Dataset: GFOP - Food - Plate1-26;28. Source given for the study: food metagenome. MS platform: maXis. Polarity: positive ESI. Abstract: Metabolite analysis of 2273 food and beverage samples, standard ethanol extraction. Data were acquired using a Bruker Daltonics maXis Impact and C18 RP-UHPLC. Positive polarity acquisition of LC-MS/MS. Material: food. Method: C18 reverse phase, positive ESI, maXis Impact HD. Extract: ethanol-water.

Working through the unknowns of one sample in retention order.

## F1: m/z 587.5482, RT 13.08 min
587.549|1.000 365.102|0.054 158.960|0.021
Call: Composition C36H72N2NaO2+; not identified further. Another ion of the same compound would help confirm this.

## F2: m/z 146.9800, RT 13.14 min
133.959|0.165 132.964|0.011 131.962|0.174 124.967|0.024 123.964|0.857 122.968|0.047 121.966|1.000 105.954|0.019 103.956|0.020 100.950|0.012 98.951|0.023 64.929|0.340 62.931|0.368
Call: Reads as inorganic or metal-containing ion. (p = 0.80)

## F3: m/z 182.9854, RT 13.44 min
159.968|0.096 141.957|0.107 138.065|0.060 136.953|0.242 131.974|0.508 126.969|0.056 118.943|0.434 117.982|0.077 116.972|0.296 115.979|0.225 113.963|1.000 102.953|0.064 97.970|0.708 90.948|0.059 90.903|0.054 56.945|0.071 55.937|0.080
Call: Reads as inorganic or metal-containing ion. (p = 0.80)
